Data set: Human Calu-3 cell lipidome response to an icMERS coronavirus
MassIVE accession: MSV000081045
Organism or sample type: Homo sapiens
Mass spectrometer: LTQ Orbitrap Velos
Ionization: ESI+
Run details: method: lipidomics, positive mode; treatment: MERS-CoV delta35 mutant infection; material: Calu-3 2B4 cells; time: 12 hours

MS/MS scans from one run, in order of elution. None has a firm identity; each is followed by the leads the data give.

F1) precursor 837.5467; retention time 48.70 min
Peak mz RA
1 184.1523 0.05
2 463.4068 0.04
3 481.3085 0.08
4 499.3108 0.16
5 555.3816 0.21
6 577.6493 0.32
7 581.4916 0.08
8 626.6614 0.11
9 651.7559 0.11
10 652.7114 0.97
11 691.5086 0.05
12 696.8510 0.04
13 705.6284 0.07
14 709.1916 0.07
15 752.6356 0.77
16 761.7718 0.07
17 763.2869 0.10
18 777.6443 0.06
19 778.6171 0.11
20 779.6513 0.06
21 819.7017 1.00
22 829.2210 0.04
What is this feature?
Tentative composition C43H82O13P+. This ion alone may not settle the call. Much of the strong signal is not assigned to this ion.

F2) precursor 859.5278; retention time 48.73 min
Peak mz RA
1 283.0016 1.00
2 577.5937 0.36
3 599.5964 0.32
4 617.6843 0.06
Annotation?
Tentative composition C43H81NaO13P+. This scan alone may not settle the call. Estimated probability 0.70.
Peaks:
577.5937: C39H77O2+
599.5964: C38H79O4+

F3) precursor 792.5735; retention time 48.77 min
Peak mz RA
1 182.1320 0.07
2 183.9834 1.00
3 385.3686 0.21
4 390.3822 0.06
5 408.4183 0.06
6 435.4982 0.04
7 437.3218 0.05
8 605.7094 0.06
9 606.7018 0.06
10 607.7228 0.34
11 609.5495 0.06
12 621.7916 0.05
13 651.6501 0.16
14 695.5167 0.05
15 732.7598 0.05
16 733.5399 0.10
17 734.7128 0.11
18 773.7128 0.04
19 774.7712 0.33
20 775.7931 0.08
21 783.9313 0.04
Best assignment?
Tentative composition C42H83NO10P+.

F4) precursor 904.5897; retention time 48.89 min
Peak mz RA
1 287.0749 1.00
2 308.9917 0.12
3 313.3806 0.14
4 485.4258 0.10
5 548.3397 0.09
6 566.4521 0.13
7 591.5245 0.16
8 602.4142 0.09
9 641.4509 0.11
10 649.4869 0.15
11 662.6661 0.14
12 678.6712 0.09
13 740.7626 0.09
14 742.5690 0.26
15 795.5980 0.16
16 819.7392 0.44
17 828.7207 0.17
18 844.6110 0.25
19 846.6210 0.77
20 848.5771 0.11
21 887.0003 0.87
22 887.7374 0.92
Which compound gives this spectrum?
Tentative composition C47H87NO13P+. This scan alone may not settle the call.

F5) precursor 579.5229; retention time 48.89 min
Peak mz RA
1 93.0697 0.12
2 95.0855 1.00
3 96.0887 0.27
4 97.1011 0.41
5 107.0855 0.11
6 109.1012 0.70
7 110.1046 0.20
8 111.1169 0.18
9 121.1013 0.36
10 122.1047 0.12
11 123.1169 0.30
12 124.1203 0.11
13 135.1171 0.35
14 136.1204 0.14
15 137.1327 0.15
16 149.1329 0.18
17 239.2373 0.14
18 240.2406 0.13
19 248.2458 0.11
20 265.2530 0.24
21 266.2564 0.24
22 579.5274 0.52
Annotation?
Small ions: 149.1329 C11H17+, 137.1327 C10H17+, 135.1171 C10H15+, 123.1169 C9H15+, 121.1013 C9H13+, 111.1169 C8H15+, 109.1012 C8H13+, 107.0855 C8H11+, 97.1011 C7H13+, 95.0855 C7H11+, 93.0697 C7H9+. Ranked ion formulas (unconfirmed): C39H67N2O+, score 0.14.

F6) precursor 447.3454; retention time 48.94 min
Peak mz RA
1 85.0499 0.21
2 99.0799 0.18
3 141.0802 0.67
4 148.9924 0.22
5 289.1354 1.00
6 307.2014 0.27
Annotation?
Ion C28H47O4+, likely [M+H]+ of C28H46O4; structure open. Much of the strong signal is not assigned to this ion.

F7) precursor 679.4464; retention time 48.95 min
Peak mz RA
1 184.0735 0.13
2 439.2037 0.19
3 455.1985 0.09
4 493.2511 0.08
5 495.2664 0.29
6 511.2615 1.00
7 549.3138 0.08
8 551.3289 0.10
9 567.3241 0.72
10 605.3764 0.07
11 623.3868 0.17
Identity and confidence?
Tentative composition C42H64O5P+. Estimated probability 0.53.
Candidates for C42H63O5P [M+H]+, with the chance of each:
CC(C)(C)c1ccc(OP(=O)(Oc2ccc(C(C)(C)C)cc2C(C)(C)C)Oc2ccc(C(C)(C)CO)cc2C(C)(C)C)c(C(C)(C)C)c1 (in silico) (14%)
something else (86%)
Peaks:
439.2037: C26H32O4P+
455.1985: C26H32O5P+
493.2511: C30H38O4P+
495.2664: C30H40O4P+
511.2615: C30H40O5P+
549.3138: C34H46O4P+
551.3289: C34H48O4P+
567.3241: C34H48O5P+
605.3764: C38H54O4P+
623.3868: C38H56O5P+

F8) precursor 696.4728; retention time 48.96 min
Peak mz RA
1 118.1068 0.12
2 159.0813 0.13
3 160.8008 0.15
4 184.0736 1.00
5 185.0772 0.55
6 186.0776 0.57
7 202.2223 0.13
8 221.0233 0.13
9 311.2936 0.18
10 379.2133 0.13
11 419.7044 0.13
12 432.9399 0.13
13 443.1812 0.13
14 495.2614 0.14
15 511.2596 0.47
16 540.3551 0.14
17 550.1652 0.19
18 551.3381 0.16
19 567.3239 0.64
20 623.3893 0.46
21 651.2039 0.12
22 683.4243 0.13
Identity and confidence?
Tentative composition C42H67NO5P+. This scan alone may not settle the call.

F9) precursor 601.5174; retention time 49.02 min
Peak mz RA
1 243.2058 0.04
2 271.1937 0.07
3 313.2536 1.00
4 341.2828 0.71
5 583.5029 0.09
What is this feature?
Tentative composition C39H69O4+.
Peaks:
313.2536: C22H33O+
341.2828: C24H37O+

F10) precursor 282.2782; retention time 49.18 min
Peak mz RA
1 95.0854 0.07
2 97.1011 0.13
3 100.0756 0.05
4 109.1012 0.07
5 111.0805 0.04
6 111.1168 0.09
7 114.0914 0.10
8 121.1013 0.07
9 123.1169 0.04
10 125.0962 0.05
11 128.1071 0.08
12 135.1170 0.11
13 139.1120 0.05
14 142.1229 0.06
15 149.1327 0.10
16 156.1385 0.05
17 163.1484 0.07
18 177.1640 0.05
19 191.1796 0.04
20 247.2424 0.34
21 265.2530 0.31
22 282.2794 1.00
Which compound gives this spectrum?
Tentatively the lipid FA 18:1 amide (C18H35NO, [M+H]+). Estimated probability 0.61.
Peaks:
95.0854: C7H11+
97.1011: C7H13+
100.0756: C5H10NO+
109.1012: C8H13+
111.0805: C7H11O+
111.1168: C8H15+
114.0914: C6H12NO+
121.1013: C9H13+
123.1169: C9H15+
125.0962: C8H13O+
128.1071: C7H14NO+
135.1170: C10H15+
139.1120: C9H15O+
142.1229: C8H16NO+
149.1327: C11H17+
156.1385: C9H18NO+
247.2424: C18H31+
265.2530: C18H33O+
282.2794: C18H36NO+ precursor

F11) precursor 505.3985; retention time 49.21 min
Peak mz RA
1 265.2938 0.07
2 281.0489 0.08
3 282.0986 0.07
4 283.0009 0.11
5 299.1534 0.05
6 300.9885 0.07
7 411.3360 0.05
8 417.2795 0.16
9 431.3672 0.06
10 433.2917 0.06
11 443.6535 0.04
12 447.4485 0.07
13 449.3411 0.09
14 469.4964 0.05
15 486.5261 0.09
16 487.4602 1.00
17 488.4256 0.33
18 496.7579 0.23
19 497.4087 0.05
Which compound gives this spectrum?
Reads as siloxane background ion. This scan alone may not settle the call. Estimated probability 0.93.

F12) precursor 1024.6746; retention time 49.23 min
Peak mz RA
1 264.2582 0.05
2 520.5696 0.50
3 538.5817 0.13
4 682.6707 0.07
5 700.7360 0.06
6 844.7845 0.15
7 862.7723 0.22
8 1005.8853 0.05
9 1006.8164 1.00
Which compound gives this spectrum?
Tentative composition C52H98NO18+. This scan alone may not settle the call. Much of the strong signal is not assigned to this ion.

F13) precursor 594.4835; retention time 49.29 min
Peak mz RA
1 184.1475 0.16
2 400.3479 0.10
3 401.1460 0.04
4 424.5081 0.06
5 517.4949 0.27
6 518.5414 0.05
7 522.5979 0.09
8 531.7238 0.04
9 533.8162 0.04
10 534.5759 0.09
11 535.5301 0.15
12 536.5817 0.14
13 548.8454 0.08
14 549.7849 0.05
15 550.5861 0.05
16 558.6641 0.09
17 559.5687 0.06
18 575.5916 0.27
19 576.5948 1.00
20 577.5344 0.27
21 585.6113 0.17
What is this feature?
The ion is C32H69NO6P+. This scan alone may not settle the call.

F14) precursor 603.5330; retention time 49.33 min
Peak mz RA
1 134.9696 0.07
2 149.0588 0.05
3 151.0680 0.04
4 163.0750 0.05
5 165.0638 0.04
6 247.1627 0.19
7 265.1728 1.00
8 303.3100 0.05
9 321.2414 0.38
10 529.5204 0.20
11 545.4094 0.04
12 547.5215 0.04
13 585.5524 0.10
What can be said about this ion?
Tentative composition C39H71O4+.

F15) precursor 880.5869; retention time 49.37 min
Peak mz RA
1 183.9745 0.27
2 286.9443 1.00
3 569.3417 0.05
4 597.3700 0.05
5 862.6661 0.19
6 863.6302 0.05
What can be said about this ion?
Probably PI 36:2, C45H83O13P, as [M+NH4]+. This ion alone may not settle the call. Estimated probability 0.87.
Peaks:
286.9443: C5H4O12P+

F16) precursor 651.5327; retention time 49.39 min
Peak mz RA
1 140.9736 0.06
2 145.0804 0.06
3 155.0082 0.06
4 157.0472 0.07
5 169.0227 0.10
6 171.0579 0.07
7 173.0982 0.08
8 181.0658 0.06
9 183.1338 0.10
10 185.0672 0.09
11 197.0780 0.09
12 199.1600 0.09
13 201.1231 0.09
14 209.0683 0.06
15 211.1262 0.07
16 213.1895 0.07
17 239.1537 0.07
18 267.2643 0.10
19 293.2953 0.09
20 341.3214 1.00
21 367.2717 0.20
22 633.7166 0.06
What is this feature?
Ion C43H71O4+, likely [M+H-H2O]+ of C43H72O5; structure open. This scan alone may not settle the call. Estimated probability 0.88.
Peaks:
181.0658: C13H9O+
341.3214: C25H41+

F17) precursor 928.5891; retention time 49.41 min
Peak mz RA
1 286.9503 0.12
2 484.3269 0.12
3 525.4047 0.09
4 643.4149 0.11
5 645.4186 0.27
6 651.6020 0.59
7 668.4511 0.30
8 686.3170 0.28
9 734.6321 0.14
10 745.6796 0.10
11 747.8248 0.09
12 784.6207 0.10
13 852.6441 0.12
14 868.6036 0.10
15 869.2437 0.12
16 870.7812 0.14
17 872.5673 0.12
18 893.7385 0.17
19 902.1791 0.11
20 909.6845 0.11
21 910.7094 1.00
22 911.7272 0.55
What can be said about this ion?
Tentative composition C49H87NO13P+.

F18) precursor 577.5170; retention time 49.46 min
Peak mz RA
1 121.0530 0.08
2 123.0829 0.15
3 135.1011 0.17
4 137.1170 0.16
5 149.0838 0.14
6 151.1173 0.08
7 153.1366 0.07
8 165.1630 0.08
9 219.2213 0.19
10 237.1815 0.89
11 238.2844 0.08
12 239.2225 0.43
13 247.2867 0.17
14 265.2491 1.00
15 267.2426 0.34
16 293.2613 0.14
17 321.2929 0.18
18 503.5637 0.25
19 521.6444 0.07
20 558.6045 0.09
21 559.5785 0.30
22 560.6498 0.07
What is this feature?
The ion is C37H69O4+. This scan alone may not settle the call.

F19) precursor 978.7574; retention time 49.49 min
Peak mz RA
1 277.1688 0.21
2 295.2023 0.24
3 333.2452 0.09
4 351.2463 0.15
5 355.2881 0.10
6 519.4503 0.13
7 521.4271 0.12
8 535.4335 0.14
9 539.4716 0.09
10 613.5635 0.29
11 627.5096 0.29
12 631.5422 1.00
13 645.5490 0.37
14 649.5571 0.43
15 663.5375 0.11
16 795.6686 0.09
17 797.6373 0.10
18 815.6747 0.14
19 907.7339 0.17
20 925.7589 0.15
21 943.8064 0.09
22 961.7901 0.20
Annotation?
Tentative composition C57H104NO11+. This scan alone may not settle the call.

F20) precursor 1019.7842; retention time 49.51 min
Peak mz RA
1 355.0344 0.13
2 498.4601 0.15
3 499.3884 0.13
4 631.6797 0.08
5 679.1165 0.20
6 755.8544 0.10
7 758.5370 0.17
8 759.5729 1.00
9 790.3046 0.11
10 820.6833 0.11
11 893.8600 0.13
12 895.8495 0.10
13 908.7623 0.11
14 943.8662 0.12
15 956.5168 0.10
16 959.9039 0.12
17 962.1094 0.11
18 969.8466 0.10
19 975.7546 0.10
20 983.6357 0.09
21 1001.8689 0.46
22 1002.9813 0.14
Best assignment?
Tentative composition C59H107N2O11+. This ion alone may not settle the call.

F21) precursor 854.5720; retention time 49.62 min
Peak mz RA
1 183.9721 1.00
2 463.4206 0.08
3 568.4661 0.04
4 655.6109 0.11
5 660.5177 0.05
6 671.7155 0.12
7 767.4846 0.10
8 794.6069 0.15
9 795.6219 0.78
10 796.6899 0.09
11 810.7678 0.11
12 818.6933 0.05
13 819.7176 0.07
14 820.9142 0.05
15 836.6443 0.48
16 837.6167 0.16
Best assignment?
Tentative composition C43H85NO13P+. This scan alone may not settle the call. Much of the strong signal is not assigned to this ion.

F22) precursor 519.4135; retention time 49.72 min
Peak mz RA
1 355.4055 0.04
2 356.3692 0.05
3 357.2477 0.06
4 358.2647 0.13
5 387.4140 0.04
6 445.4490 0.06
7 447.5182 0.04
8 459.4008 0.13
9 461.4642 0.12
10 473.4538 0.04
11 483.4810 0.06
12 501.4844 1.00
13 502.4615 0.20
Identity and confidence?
Tentative composition C31H55N2O4+. This scan alone may not settle the call.
